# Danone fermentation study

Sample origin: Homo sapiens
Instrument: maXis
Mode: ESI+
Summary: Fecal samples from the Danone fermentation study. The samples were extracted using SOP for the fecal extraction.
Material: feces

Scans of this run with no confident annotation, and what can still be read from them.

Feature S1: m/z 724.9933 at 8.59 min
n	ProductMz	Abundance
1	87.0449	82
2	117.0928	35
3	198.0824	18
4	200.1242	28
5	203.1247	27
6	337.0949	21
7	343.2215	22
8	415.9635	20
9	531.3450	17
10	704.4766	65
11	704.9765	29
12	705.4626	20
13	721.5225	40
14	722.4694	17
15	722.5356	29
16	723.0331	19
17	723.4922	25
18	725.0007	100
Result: Low-mass fragments fit 87.0449 C4H7O2+. Formula: undetermined. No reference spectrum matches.

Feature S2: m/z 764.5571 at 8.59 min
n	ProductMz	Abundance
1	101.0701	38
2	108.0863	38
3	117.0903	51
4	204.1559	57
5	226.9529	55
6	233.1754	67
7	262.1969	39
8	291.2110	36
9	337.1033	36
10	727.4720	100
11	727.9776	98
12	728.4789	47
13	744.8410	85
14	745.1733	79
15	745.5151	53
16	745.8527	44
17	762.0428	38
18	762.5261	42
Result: Tentative composition C44H79NO7P+. This scan alone may not settle the call. Much of the strong signal is not assigned to this ion.

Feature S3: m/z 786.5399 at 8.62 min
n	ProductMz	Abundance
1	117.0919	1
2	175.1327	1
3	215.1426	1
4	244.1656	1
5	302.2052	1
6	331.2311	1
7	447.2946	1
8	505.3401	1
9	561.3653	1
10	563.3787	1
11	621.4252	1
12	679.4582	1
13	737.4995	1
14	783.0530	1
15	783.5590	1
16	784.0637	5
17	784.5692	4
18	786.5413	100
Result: Tentative composition C46H77NO7P+. This scan alone may not settle the call.

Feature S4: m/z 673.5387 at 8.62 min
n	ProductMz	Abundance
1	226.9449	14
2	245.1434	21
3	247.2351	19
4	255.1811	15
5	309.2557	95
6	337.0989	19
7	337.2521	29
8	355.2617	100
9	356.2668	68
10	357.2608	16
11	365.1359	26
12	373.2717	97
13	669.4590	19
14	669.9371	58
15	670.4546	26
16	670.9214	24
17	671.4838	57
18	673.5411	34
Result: Composition C42H73O6+; not identified further.

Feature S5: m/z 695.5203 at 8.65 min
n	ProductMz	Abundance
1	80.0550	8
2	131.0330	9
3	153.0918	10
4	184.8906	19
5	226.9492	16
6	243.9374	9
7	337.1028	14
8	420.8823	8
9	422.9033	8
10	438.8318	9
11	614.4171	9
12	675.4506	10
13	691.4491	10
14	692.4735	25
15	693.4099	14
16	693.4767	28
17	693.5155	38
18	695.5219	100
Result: Tentative composition C42H72NaO6+. Another ion of the same compound would help confirm this. Much of the strong signal is not assigned to this ion.

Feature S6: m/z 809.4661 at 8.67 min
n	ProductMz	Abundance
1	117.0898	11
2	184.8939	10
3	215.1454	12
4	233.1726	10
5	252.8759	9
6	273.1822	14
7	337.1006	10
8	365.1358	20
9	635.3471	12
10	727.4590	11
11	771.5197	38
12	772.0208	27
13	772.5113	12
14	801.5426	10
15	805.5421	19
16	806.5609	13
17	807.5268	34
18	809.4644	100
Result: Tentative composition C43H69O14+. This scan alone may not settle the call.

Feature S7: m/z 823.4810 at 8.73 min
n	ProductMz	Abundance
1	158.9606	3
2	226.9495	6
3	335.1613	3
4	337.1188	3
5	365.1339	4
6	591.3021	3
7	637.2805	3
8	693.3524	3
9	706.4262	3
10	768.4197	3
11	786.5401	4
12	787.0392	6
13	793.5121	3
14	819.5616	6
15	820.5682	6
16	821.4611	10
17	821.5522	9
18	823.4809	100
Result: Tentative composition C42H72NaO14+.

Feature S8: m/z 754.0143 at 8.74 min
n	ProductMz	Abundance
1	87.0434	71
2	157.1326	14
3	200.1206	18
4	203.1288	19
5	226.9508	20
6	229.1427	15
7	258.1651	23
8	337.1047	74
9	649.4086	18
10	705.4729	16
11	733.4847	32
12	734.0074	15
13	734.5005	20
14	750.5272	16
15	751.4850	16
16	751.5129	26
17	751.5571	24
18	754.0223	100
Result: Precursor loses HF to 734.0074. Low-mass fragments fit 87.0434 C4H7O2+. Formula: undetermined. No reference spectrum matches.

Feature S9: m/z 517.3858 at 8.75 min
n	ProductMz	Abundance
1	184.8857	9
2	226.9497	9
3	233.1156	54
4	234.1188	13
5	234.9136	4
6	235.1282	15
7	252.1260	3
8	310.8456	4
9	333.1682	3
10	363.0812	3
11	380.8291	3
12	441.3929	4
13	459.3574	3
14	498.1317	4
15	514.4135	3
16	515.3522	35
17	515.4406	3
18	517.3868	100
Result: Composition C30H54NaO5+; not identified further. This scan alone may not settle the call.

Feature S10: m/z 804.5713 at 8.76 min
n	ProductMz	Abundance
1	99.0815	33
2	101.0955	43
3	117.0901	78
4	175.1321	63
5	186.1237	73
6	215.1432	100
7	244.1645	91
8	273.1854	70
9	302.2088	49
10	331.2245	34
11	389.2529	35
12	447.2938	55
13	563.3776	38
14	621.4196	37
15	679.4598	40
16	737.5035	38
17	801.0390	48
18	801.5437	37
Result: Formula: undetermined. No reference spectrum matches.

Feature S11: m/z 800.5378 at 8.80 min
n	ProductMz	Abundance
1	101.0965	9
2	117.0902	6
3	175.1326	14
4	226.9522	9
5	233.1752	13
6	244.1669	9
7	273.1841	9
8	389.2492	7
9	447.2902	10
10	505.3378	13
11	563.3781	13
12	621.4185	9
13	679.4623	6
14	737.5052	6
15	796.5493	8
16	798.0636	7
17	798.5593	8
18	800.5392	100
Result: Tentative composition C43H79NO10P+. This scan alone may not settle the call.

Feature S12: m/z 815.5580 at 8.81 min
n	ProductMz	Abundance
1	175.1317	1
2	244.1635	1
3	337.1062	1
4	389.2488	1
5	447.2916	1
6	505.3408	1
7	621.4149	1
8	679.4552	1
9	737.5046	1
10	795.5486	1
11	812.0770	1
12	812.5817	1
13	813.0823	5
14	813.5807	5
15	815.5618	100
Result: Tentative composition C42H82NNaO10P+. The selected precursor is its M+1 isotope peak.

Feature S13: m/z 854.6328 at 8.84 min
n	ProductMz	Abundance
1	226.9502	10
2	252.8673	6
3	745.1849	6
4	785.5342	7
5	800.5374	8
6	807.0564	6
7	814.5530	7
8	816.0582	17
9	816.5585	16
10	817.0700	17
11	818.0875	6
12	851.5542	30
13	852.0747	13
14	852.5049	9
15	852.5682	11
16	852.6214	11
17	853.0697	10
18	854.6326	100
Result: Tentative composition C46H89NNaO11+. Another ion of the same compound would help confirm this.

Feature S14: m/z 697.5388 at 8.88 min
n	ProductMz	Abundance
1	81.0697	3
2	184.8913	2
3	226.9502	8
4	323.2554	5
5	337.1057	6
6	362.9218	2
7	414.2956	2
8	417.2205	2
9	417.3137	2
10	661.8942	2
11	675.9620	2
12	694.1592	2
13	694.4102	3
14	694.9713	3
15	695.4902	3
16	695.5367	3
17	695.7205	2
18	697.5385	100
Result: Tentative composition C42H74NaO6+. Another ion of the same compound would help confirm this.

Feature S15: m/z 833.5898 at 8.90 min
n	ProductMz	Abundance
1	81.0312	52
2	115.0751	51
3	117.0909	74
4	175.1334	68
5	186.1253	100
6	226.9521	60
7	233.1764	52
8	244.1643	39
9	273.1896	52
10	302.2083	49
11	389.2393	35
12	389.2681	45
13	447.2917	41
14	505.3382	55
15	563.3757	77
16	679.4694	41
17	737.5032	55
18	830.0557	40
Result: Formula: undetermined. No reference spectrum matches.
